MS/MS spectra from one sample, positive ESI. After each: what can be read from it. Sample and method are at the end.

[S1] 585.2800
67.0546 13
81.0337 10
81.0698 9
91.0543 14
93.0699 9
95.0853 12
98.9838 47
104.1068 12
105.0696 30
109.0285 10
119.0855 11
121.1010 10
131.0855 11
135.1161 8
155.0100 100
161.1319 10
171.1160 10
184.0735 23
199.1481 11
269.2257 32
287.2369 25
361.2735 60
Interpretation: A weak lead: LPI 20:4, C29H49O12P, [M+H-2H2O]+. Confidence 0.57. Retention time: 5.9 min.
Peak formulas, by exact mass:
  361.2735 C23H37O3+
  287.2369 C20H31O+
  269.2257 C20H29+
  199.1481 C15H19+
  184.0735 C9H12O4+•
  171.1160 C13H15+
  161.1319 C12H17+
  155.0100 C3H8O5P+
  135.1161 C10H15+
  131.0855 C10H11+
  121.1010 C9H13+
  119.0855 C9H11+
  109.0285 C6H5O2+
  105.0696 C8H9+
  98.9838 H4O4P+
  95.0853 C7H11+
  93.0699 C7H9+
  91.0543 C7H7+
  81.0698 C6H9+
  81.0337 C5H5O+
  67.0546 C5H7+

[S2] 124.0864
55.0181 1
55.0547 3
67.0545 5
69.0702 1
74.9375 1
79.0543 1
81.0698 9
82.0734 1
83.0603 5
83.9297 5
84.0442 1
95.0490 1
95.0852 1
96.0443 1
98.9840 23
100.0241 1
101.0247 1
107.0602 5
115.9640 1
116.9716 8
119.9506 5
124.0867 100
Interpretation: C6H10N3+; most likely C6H9N3 as [M+H]+. No structure assigned. Retention time: 6.0 min.

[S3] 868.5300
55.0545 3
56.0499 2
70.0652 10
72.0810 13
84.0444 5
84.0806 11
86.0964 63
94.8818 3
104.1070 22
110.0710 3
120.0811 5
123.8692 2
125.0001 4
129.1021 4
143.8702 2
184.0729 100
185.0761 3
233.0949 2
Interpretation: Small ions: 104.1070 C5H14NO+, 86.0964 C5H12N+, 84.0806 C5H10N+, 84.0444 C4H6NO+, 72.0810 C4H10N+, 70.0652 C4H8N+. Commonly read as 104.1070 (choline), though other structures fit. Retention time: 6.0 min.

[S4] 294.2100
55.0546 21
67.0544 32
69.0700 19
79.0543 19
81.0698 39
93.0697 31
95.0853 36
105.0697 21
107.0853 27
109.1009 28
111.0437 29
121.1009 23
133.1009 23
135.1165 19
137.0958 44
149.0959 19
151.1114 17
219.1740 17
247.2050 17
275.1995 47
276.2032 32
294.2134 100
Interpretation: Small ions: 93.0697 C7H9+, 81.0698 C6H9+, 79.0543 C6H7+, 69.0700 C5H9+, 67.0544 C5H7+, 55.0546 C4H7+. Retention time: 6.1 min.

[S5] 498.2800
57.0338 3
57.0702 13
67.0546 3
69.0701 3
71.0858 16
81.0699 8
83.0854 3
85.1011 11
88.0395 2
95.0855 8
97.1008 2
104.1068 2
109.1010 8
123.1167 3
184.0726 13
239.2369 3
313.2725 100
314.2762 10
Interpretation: Probably LPS 16:0, C22H44NO9P, as [M+H]+. Confidence 0.74. Retention time: 6.0 min.
Peak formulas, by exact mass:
  313.2725 C19H37O3+
  184.0726 C5H15NO4P+
  109.1010 C8H13+
  95.0855 C7H11+
  85.1011 C6H13+
  81.0699 C6H9+
  71.0858 C5H11+
  57.0702 C4H9+

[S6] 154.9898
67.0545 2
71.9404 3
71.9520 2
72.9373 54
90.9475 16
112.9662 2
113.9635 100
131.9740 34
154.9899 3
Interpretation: Likely inorganic or metal-containing ion. Confidence 0.80. Retention time: 6.1 min.

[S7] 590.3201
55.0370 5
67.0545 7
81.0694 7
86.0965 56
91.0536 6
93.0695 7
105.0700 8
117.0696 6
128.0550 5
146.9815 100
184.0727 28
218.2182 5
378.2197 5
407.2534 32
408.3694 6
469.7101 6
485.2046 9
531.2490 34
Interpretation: A weak lead: LPC 22:6, C30H50NO7P, [M+Na]+. Confidence 0.57. Retention time: 6.0 min.
Peak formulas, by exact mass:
  531.2490 C27H41NaO7P+
  378.2197 C21H33NO3P+
  146.9815 C2H5NaO4P+
  117.0696 C9H9+
  105.0700 C8H9+
  93.0695 C7H9+
  91.0536 C7H7+
  86.0965 C5H12N+
  81.0694 C6H9+
  67.0545 C5H7+

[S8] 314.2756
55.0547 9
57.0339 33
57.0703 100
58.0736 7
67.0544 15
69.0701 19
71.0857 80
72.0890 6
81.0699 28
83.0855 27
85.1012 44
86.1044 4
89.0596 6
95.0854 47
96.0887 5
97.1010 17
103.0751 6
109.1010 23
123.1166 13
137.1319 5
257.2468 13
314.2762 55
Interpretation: A weak lead: MG 16:0, C19H38O4, [M+H-H2O]+. The selected precursor is its M+1 isotope peak. Confidence 0.50. Retention time: 6.1 min.

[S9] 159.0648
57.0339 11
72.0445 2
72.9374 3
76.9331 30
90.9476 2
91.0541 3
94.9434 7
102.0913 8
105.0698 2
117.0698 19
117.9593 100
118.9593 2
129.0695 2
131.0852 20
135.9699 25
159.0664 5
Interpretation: Tentative composition C7H11O4+. This scan alone may not settle the call. Much of the strong signal is not assigned to this ion. Retention time: 6.1 min.

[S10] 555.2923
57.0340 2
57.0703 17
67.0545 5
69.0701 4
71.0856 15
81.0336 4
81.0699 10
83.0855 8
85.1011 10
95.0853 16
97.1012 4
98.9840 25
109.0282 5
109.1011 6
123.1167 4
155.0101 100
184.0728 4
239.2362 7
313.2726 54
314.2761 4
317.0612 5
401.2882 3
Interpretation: Probably LPI 16:0, C25H49O12P, as [M+H-H2O]+. Confidence 0.83. Retention time: 6.1 min.
Peak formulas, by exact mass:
  313.2726 C19H37O3+
  239.2362 C16H31O+
  155.0101 C3H8O5P+
  123.1167 C9H15+
  109.1011 C8H13+
  109.0282 C6H5O2+
  98.9840 H4O4P+
  95.0853 C7H11+
  85.1011 C6H13+
  83.0855 C6H11+
  81.0699 C6H9+
  71.0856 C5H11+
  67.0545 C5H7+
  57.0703 C4H9+

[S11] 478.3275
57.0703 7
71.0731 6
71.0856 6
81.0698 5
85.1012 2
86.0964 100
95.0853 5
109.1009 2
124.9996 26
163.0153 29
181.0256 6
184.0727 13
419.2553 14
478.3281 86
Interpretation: Probably LPC 16:0, C24H50NO7P, as [M+H-H2O]+. Confidence 0.82. Retention time: 6.1 min.
Peak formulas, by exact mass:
  478.3281 C24H49NO6P+ (precursor)
  419.2553 C21H40O6P+
  184.0727 C5H15NO4P+
  181.0256 C5H10O5P+
  163.0153 C5H8O4P+
  124.9996 C2H6O4P+
  95.0853 C7H11+
  86.0964 C5H12N+
  81.0698 C6H9+
  71.0856 C5H11+
  57.0703 C4H9+

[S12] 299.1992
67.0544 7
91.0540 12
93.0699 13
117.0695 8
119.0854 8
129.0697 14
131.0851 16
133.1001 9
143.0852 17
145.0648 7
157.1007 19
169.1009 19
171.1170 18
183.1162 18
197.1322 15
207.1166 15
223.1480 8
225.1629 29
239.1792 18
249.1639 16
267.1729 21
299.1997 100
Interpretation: Tentative composition C20H27O2+. This scan alone may not settle the call. Confidence 0.83. Retention time: 6.1 min.
Peak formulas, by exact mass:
  299.1997 C20H27O2+ (precursor)
  267.1729 C19H23O+
  249.1639 C19H21+
  239.1792 C18H23+
  225.1629 C17H21+
  223.1480 C17H19+
  197.1322 C15H17+
  183.1162 C14H15+
  171.1170 C13H15+
  169.1009 C13H13+
  157.1007 C12H13+
  145.0648 C10H9O+
  143.0852 C11H11+
  133.1001 C10H13+
  131.0851 C10H11+
  129.0697 C10H9+
  119.0854 C9H11+
  117.0695 C9H9+
  93.0699 C7H9+
  91.0540 C7H7+
  67.0544 C5H7+

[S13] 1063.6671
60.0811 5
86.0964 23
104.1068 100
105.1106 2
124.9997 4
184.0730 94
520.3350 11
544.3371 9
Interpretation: Small ions: 104.1068 C5H14NO+, 86.0964 C5H12N+. Commonly read as 104.1068 (choline), though other structures fit. Retention time: 6.0 min.

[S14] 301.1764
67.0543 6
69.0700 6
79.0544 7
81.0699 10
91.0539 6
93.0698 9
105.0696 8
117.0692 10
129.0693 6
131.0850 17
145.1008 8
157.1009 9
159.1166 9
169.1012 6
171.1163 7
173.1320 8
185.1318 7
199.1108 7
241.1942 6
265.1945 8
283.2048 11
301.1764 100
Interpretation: Tentative composition C17H26NaO3+. Confidence 0.60. Retention time: 6.0 min.
Peak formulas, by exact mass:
  301.1764 C17H26NaO3+ (precursor)
  199.1108 C14H15O+
  185.1318 C14H17+
  173.1320 C13H17+
  171.1163 C13H15+
  159.1166 C12H15+
  157.1009 C12H13+
  145.1008 C11H13+
  131.0850 C10H11+
  129.0693 C10H9+
  117.0692 C9H9+
  105.0696 C8H9+
  93.0698 C7H9+
  91.0539 C7H7+
  81.0699 C6H9+
  79.0544 C6H7+
  69.0700 C5H9+
  67.0543 C5H7+

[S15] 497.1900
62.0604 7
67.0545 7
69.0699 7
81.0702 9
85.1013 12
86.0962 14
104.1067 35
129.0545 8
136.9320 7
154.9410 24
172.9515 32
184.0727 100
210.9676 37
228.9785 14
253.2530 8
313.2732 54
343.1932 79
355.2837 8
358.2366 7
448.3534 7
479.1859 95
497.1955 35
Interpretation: Small ions: 129.0545 C6H9O3+, 104.1067 C5H14NO+, 86.0962 C5H12N+, 85.1013 C6H13+, 81.0702 C6H9+, 69.0699 C5H9+, 67.0545 C5H7+, 62.0604 C2H8NO+. Commonly read as 104.1067 (choline), though other structures fit. Retention time: 6.0 min.

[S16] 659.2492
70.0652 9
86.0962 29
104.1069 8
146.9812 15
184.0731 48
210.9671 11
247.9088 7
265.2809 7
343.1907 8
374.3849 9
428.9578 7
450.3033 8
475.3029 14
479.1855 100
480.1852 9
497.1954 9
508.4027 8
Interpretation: Neutral losses: C6H12O6 to 479.1855. Small ions: 104.1069 C5H14NO+, 86.0962 C5H12N+, 70.0652 C4H8N+. Retention time: 6.0 min.

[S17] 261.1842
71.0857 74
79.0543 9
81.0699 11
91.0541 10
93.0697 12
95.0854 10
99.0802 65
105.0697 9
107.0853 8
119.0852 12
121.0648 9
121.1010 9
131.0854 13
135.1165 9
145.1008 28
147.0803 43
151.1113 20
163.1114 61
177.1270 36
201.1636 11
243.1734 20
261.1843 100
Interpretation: A weak lead: FA 17:4;O, C17H26O3, [M+H-H2O]+. Confidence 0.66. Retention time: 6.0 min.
Peak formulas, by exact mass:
  261.1843 C17H25O2+ (precursor)
  243.1734 C17H23O+
  201.1636 C15H21+
  177.1270 C12H17O+
  163.1114 C11H15O+
  151.1113 C10H15O+
  147.0803 C10H11O+
  145.1008 C11H13+
  135.1165 C10H15+
  131.0854 C10H11+
  121.1010 C9H13+
  121.0648 C8H9O+
  119.0852 C9H11+
  107.0853 C8H11+
  105.0697 C8H9+
  99.0802 C6H11O+
  95.0854 C7H11+
  93.0697 C7H9+
  91.0541 C7H7+
  81.0699 C6H9+
  79.0543 C6H7+
  71.0857 C5H11+

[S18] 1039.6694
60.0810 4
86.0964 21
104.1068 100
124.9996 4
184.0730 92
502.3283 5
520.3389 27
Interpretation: Tentative composition C52H101N2O14P2+. Class: Glycerophospholipids. Confidence 0.80. Retention time: 6.0 min.
Peak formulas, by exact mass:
  502.3283 C26H49NO6P+
  184.0730 C5H15NO4P+
  124.9996 C2H6O4P+
  104.1068 C5H14NO+
  86.0964 C5H12N+
  60.0810 C3H10N+

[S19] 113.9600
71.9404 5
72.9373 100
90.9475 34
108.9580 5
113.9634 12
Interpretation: Likely inorganic or metal-containing ion. Confidence 0.80. Retention time: 6.1 min.

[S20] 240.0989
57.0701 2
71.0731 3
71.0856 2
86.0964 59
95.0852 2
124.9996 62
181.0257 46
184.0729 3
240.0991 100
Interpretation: Tentatively C[N+](C)(C)CCOP(=O)(O)OCCC=O or a related isomer (C8H19NO5P, [M]+). Class: Organic phosphoric acids and derivatives. Confidence 0.50. Retention time: 6.1 min.
Peak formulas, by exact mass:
  240.0991 C8H19NO5P+ (precursor)
  184.0729 C5H15NO4P+
  181.0257 C5H10O5P+
  124.9996 C2H6O4P+
  86.0964 C5H12N+
Chance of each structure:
  0.30 Glycero-3-phosphocholine, C[N+](C)(C)CCOP(=O)([O-])OCC(O)CO as [M+H-H2O]+
  0.21 C[N+](C)(C)CCOP(=O)(O)OCCC=O as [M]+
  0.06 C[N+](C)(C)CCOP(=O)([O-])OCC1CO1 as [M+H]+
  0.06 2-oxopropyl 2-(trimethylazaniumyl)ethyl phosphate, CC(=O)COP(=O)([O-])OCC[N+](C)(C)C as [M]+
  0.37 something else

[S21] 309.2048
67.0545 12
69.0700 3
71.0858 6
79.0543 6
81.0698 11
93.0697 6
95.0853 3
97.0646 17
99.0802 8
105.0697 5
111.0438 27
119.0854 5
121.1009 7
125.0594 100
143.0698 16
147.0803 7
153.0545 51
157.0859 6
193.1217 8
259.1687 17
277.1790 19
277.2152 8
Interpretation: Tentative composition C18H29O4+. Confidence 0.74. Retention time: 6.0 min.
Peak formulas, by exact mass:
  277.1790 C17H25O3+
  259.1687 C17H23O2+
  193.1217 C12H17O2+
  157.0859 C8H13O3+
  153.0545 C8H9O3+
  147.0803 C10H11O+
  143.0698 C7H11O3+
  125.0594 C7H9O2+
  121.1009 C9H13+
  119.0854 C9H11+
  111.0438 C6H7O2+
  105.0697 C8H9+
  99.0802 C6H11O+
  97.0646 C6H9O+
  93.0697 C7H9+
  81.0698 C6H9+
  79.0543 C6H7+
  71.0858 C5H11+
  67.0545 C5H7+

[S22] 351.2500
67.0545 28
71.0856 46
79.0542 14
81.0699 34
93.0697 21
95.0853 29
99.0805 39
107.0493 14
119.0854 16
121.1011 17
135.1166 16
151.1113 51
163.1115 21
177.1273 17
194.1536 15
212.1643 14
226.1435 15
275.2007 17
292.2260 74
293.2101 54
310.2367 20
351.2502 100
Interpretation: Small ions: 151.1113 C10H15O+, 135.1166 C10H15+, 121.1011 C9H13+, 119.0854 C9H11+, 107.0493 C7H7O+, 99.0805 C6H11O+, 95.0853 C7H11+, 93.0697 C7H9+, 81.0699 C6H9+, 79.0542 C6H7+, 71.0856 C5H11+, 67.0545 C5H7+. Retention time: 6.0 min.

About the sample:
Organism: Mus musculus
Acquired on: Q Exactive
Study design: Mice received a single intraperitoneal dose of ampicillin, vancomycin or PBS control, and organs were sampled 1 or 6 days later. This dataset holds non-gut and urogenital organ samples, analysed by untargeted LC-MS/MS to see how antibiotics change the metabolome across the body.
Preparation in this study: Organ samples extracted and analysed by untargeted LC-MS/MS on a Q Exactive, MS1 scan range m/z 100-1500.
This injection: material: liver; sex: female
Study: ABX 3D Mouse Plates 22-28
Repository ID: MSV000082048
